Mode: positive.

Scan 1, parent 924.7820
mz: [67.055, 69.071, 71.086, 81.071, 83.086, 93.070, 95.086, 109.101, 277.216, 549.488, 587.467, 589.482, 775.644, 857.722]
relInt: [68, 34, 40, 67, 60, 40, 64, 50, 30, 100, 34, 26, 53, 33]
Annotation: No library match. Formula: undetermined. Low-mass fragments fit 109.101 C8H13+, 95.086 C7H11+, 93.070 C7H9+, 83.086 C6H11+, 81.071 C6H9+, 71.086 C5H11+, 69.071 C5H9+, 67.055 C5H7+. Retention 11.3 min.

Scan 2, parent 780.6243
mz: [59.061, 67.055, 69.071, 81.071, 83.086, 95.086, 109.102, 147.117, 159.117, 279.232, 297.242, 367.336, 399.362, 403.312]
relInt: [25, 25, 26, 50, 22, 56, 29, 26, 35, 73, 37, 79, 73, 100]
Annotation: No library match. Formula: undetermined. Low-mass fragments fit 159.117 C12H15+, 147.117 C11H15+, 109.102 C8H13+, 95.086 C7H11+, 83.086 C6H11+, 81.071 C6H9+, 69.071 C5H9+, 67.055 C5H7+, 59.061 C2H7N2+. Retention 11.3 min.

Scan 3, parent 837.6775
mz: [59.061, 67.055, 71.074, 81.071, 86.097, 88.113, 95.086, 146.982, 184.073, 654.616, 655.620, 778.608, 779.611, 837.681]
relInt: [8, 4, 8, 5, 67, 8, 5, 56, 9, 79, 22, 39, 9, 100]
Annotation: Likely formula C47H95N2O6P ([M+Na]+, ion C47H95N2NaO6P+). Class: Sphingolipids. (p = 0.87). Retention 11.3 min.
Annotated peaks: 59.061 C2H7N2+ | 67.055 C5H7+ | 81.071 C6H9+ | 86.097 C5H12N+ | 88.113 C5H14N+ | 95.086 C7H11+ | 146.982 C2H5NaO4P+ | 778.608 C44H86NNaO6P+ loss of C3H9N | 837.681 C47H95N2NaO6P+ (precursor)

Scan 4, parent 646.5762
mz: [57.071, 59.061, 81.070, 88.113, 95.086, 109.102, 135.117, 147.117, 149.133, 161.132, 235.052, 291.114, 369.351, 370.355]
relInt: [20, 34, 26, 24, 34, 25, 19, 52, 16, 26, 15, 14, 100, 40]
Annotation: Tentative composition C41H76NO4+. (p = 0.83). Retention 11.3 min.
Annotated peaks: 57.071 C4H9+ | 81.070 C6H9+ | 95.086 C7H11+ | 109.102 C8H13+ | 135.117 C10H15+ | 147.117 C11H15+ | 149.133 C11H17+ | 161.132 C12H17+ | 369.351 C27H45+

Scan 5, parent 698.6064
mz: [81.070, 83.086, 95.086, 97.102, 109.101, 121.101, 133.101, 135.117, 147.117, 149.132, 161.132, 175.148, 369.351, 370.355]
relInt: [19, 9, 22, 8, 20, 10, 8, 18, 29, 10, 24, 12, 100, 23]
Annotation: Likely formula C45H76O4 ([M+NH4]+, ion C45H80NO4+). (p = 0.80). Retention 11.3 min.
Annotated peaks: 81.070 C6H9+ | 83.086 C6H11+ | 95.086 C7H11+ | 97.102 C7H13+ | 109.101 C8H13+ | 121.101 C9H13+ | 133.101 C10H13+ | 135.117 C10H15+ | 147.117 C11H15+ | 149.132 C11H17+ | 161.132 C12H17+ | 175.148 C13H19+ | 369.351 C27H45+

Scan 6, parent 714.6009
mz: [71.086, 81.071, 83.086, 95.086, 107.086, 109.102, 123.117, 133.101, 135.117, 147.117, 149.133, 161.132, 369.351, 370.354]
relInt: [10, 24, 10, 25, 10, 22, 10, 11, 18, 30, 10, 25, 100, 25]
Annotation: Tentatively the lipid CE 18:2;O3 (C45H76O5, [M+NH4]+). (p = 0.51). Retention 11.4 min.
Annotated peaks: 71.086 C5H11+ | 81.071 C6H9+ | 83.086 C6H11+ | 95.086 C7H11+ | 107.086 C8H11+ | 109.102 C8H13+ | 123.117 C9H15+ | 133.101 C10H13+ | 135.117 C10H15+ | 147.117 C11H15+ | 149.133 C11H17+ | 161.132 C12H17+ | 369.351 C27H45+

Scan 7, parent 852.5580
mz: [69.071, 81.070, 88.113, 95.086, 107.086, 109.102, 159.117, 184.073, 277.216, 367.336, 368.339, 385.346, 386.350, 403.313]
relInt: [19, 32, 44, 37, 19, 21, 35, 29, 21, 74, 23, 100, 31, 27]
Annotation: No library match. Formula: undetermined. Low-mass fragments fit 159.117 C12H15+, 109.102 C8H13+, 107.086 C8H11+, 95.086 C7H11+, 88.113 C5H14N+, 81.070 C6H9+, 69.071 C5H9+. Retention 11.3 min.

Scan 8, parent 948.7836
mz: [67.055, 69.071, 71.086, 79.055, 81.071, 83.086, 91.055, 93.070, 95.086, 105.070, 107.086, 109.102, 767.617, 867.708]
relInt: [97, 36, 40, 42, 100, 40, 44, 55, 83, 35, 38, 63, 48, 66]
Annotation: Tentative composition C57H106NO9+. This ion alone may not settle the call. (p = 0.57). Retention 11.3 min.
Annotated peaks: 67.055 C5H7+ | 69.071 C5H9+ | 71.086 C5H11+ | 79.055 C6H7+ | 81.071 C6H9+ | 83.086 C6H11+ | 91.055 C7H7+ | 93.070 C7H9+ | 95.086 C7H11+ | 105.070 C8H9+ | 107.086 C8H11+ | 109.102 C8H13+ | 867.708 C55H95O7+ loss of C2H11NO2

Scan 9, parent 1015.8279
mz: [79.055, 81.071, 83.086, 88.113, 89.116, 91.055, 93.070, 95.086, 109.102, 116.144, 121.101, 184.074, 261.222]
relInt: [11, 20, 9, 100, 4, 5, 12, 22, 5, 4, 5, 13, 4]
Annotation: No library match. Formula: undetermined. Low-mass fragments fit 109.102 C8H13+, 95.086 C7H11+, 93.070 C7H9+, 88.113 C5H14N+, 83.086 C6H11+, 81.071 C6H9+, 79.055 C6H7+. Retention 11.2 min.

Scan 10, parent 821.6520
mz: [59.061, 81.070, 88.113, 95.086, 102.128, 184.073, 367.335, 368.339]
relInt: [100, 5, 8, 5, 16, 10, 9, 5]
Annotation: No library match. Formula: undetermined. Low-mass fragments fit 102.128 C6H16N+, 88.113 C5H14N+, 81.070 C6H9+, 59.061 C2H7N2+. Retention 11.2 min.

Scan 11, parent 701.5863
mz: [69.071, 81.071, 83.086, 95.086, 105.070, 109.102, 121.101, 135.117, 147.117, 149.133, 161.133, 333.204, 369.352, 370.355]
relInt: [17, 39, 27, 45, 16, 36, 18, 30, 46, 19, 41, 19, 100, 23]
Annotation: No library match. Candidate ion formulas, none certain: C48H77O3+ 0.31. Low-mass fragments fit 161.133 C12H17+, 149.133 C11H17+, 147.117 C11H15+, 135.117 C10H15+, 121.101 C9H13+, 109.102 C8H13+, 105.070 C8H9+, 95.086 C7H11+, 83.086 C6H11+, 81.071 C6H9+, 69.071 C5H9+. Retention 11.3 min.

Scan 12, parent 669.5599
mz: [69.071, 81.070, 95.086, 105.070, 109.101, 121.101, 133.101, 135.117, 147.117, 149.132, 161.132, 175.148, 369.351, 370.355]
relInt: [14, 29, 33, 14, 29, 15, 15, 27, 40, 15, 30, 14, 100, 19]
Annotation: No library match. Candidate ion formulas, none certain: C47H73O2+ 0.38. Low-mass fragments fit 161.132 C12H17+, 149.132 C11H17+, 147.117 C11H15+, 135.117 C10H15+, 133.101 C10H13+, 121.101 C9H13+, 109.101 C8H13+, 105.070 C8H9+, 95.086 C7H11+, 81.070 C6H9+, 69.071 C5H9+. Retention 11.3 min.

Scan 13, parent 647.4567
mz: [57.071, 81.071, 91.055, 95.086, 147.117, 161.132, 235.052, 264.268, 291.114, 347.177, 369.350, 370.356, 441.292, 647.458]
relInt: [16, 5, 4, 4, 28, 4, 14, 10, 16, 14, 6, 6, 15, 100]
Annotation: Likely formula C42H63O3P ([M+H]+, ion C42H64O3P+). Class: Benzene and substituted derivatives. (p = 0.89). Retention 11.3 min.
Annotated peaks: 57.071 C4H9+ | 81.071 C6H9+ | 91.055 C7H7+ | 95.086 C7H11+ | 147.117 C11H15+ | 161.132 C12H17+ | 235.052 C12H12O3P+ | 291.114 C16H20O3P+ | 347.177 C20H28O3P+ | 369.350 C27H45+ | 647.458 C42H64O3P+ (precursor)

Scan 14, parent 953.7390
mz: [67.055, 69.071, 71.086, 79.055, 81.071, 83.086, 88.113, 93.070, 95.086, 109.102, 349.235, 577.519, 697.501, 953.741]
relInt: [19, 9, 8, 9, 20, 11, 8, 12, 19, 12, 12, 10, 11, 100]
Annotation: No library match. Formula: undetermined. Low-mass fragments fit 109.102 C8H13+, 95.086 C7H11+, 93.070 C7H9+, 88.113 C5H14N+, 83.086 C6H11+, 81.071 C6H9+, 79.055 C6H7+, 71.086 C5H11+, 69.071 C5H9+, 67.055 C5H7+. Retention 11.2 min.

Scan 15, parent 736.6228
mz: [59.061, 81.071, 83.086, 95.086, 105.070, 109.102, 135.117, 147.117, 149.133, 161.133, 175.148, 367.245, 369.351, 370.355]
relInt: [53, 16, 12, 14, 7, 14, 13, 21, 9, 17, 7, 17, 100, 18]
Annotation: Likely formula C48H78O4 ([M+NH4]+, ion C48H82NO4+). (p = 0.71). Retention 11.3 min.
Annotated peaks: 81.071 C6H9+ | 83.086 C6H11+ | 95.086 C7H11+ | 105.070 C8H9+ | 109.102 C8H13+ | 135.117 C10H15+ | 147.117 C11H15+ | 149.133 C11H17+ | 161.133 C12H17+ | 175.148 C13H19+ | 367.245 C28H31+ | 369.351 C27H45+

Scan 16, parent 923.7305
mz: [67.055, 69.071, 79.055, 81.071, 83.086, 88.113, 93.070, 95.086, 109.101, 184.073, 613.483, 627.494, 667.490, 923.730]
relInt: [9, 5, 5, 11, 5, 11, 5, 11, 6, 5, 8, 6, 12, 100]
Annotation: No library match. Formula: undetermined. Low-mass fragments fit 109.101 C8H13+, 95.086 C7H11+, 93.070 C7H9+, 88.113 C5H14N+, 83.086 C6H11+, 81.071 C6H9+, 79.055 C6H7+, 69.071 C5H9+, 67.055 C5H7+. Retention 11.2 min.

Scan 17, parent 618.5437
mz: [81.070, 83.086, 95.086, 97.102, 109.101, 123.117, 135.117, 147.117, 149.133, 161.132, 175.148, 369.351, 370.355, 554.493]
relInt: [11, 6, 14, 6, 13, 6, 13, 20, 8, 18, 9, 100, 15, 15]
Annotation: Tentative composition C39H72NO4+. (p = 0.78). Retention 11.3 min.
Annotated peaks: 81.070 C6H9+ | 83.086 C6H11+ | 95.086 C7H11+ | 97.102 C7H13+ | 109.101 C8H13+ | 123.117 C9H15+ | 135.117 C10H15+ | 147.117 C11H15+ | 149.133 C11H17+ | 161.132 C12H17+ | 175.148 C13H19+ | 369.351 C27H45+ | 554.493 C37H64NO2+ loss of C2H8O2

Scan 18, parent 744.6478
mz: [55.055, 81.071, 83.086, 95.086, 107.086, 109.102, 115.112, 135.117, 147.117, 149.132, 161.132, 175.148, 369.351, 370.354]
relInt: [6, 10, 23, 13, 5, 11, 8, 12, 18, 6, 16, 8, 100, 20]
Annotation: Likely formula C47H82O5 ([M+NH4]+, ion C47H86NO5+). (p = 0.78). Retention 11.3 min.
Annotated peaks: 55.055 C4H7+ | 81.071 C6H9+ | 83.086 C6H11+ | 95.086 C7H11+ | 107.086 C8H11+ | 109.102 C8H13+ | 115.112 C7H15O+ | 135.117 C10H15+ | 147.117 C11H15+ | 149.132 C11H17+ | 161.132 C12H17+ | 175.148 C13H19+ | 369.351 C27H45+

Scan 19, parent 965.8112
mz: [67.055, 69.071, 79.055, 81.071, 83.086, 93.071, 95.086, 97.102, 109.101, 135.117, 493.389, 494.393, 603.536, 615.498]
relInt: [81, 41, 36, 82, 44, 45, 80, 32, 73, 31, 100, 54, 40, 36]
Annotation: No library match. Formula: undetermined. Low-mass fragments fit 135.117 C10H15+, 109.101 C8H13+, 97.102 C7H13+, 95.086 C7H11+, 93.071 C7H9+, 83.086 C6H11+, 81.071 C6H9+, 79.055 C6H7+, 69.071 C5H9+, 67.055 C5H7+. Retention 11.3 min.

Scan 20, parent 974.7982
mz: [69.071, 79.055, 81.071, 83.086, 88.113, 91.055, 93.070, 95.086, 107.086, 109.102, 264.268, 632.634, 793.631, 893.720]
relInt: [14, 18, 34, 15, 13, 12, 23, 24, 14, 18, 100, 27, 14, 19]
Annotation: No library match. Formula: undetermined. Low-mass fragments fit 109.102 C8H13+, 107.086 C8H11+, 95.086 C7H11+, 93.070 C7H9+, 91.055 C7H7+, 88.113 C5H14N+, 83.086 C6H11+, 81.071 C6H9+, 79.055 C6H7+, 69.071 C5H9+. Retention 11.3 min.

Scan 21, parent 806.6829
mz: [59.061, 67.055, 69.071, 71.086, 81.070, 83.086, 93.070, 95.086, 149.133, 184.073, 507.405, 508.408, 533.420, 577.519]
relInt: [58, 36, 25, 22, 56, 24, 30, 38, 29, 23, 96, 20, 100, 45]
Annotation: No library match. Formula: undetermined. Low-mass fragments fit 149.133 C11H17+, 95.086 C7H11+, 93.070 C7H9+, 83.086 C6H11+, 81.070 C6H9+, 71.086 C5H11+, 69.071 C5H9+, 67.055 C5H7+, 59.061 C2H7N2+. Retention 11.4 min.

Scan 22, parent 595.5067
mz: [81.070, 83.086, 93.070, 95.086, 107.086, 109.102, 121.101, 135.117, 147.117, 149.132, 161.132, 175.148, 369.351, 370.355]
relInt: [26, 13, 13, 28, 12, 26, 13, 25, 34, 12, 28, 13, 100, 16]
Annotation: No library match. Candidate ion formulas, none certain: C40H67O3+ 0.62. The first would be C40H66O3 as [M+H]+. Assuming C40H67O3+: fragments: 369.351 C27H45+, 175.148 C13H19+, 161.132 C12H17+, 149.132 C11H17+, 147.117 C11H15+, 135.117 C10H15+, 121.101 C9H13+, 109.102 C8H13+, 107.086 C8H11+, 95.086 C7H11+, 93.070 C7H9+, 83.086 C6H11+, 81.070 C6H9+. Retention 11.4 min.

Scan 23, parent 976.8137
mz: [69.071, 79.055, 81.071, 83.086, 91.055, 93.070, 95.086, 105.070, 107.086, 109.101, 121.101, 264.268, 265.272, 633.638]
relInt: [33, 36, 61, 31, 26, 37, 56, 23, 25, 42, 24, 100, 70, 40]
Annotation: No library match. Formula: undetermined. Low-mass fragments fit 121.101 C9H13+, 109.101 C8H13+, 107.086 C8H11+, 105.070 C8H9+, 95.086 C7H11+, 93.070 C7H9+, 91.055 C7H7+, 83.086 C6H11+, 81.071 C6H9+, 79.055 C6H7+, 69.071 C5H9+. Commonly read as 91.055 (benzyl or tropylium), though other structures fit. Retention 11.3 min.

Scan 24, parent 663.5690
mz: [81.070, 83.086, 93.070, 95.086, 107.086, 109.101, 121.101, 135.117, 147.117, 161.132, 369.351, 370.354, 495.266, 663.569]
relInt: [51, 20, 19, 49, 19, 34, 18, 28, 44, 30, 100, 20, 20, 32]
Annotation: Likely formula C45H74O3 ([M+H]+, ion C45H75O3+). Class: Steroids and steroid derivatives. (p = 0.95). Retention 11.3 min.
Annotated peaks: 81.070 C6H9+ | 83.086 C6H11+ | 93.070 C7H9+ | 95.086 C7H11+ | 107.086 C8H11+ | 109.101 C8H13+ | 121.101 C9H13+ | 135.117 C10H15+ | 147.117 C11H15+ | 161.132 C12H17+ | 369.351 C27H45+ | 663.569 C45H75O3+ (precursor)

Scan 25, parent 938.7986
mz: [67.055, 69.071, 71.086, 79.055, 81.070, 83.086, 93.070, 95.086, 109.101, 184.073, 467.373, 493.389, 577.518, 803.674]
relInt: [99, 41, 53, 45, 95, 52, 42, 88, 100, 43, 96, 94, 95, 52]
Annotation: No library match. Formula: undetermined. Low-mass fragments fit 109.101 C8H13+, 95.086 C7H11+, 93.070 C7H9+, 83.086 C6H11+, 81.070 C6H9+, 79.055 C6H7+, 71.086 C5H11+, 69.071 C5H9+, 67.055 C5H7+. Retention 11.3 min.

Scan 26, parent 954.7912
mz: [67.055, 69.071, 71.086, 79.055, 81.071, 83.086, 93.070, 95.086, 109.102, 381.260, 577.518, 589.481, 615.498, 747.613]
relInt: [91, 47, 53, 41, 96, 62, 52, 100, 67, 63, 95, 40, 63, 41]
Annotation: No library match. Formula: undetermined. Low-mass fragments fit 109.102 C8H13+, 95.086 C7H11+, 93.070 C7H9+, 83.086 C6H11+, 81.071 C6H9+, 79.055 C6H7+, 71.086 C5H11+, 69.071 C5H9+, 67.055 C5H7+. Retention 11.3 min.

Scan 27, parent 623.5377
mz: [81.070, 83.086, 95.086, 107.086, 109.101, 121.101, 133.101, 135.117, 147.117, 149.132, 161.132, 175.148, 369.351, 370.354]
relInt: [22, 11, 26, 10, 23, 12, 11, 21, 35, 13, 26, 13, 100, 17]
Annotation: Tentatively the lipid CE 15:2;O (C42H70O3, [M+H]+). (p = 0.53). Retention 11.4 min.
Annotated peaks: 81.070 C6H9+ | 83.086 C6H11+ | 95.086 C7H11+ | 107.086 C8H11+ | 109.101 C8H13+ | 121.101 C9H13+ | 133.101 C10H13+ | 135.117 C10H15+ | 147.117 C11H15+ | 149.132 C11H17+ | 161.132 C12H17+ | 175.148 C13H19+ | 369.351 C27H45+

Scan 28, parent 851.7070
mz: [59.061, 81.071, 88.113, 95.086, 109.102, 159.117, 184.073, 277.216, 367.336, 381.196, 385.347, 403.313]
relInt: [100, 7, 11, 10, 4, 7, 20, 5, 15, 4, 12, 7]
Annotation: Tentative composition C50H95N2O8+. This ion alone may not settle the call. (p = 0.74). Retention 11.2 min.
Annotated peaks: 59.061 C2H7N2+ | 81.071 C6H9+ | 88.113 C5H14N+ | 95.086 C7H11+ | 109.102 C8H13+ | 159.117 C12H15+ | 277.216 C18H29O2+ | 367.336 C27H43+ | 385.347 C27H45O+ | 403.313 C28H39N2+

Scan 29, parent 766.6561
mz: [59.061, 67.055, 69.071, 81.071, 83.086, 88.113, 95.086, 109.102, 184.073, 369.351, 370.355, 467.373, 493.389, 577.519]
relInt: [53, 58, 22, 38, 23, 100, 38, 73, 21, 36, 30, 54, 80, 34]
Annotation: Composition C46H88NO7+; not identified further. Class: Glycerolipids. This scan alone may not settle the call. (p = 0.91). Retention 11.2 min.
Annotated peaks: 67.055 C5H7+ | 69.071 C5H9+ | 81.071 C6H9+ | 83.086 C6H11+ | 95.086 C7H11+ | 109.102 C8H13+ | 369.351 C27H45+ | 467.373 C28H51O5+ | 493.389 C30H53O5+ | 577.519 C37H69O4+ loss of C9H19NO3

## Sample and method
Species: Homo sapiens
Preparation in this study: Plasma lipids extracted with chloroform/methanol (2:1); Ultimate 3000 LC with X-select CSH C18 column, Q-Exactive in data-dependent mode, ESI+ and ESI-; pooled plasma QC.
Extract: chloroform/methanol (2:1)
Material: plasma
Study: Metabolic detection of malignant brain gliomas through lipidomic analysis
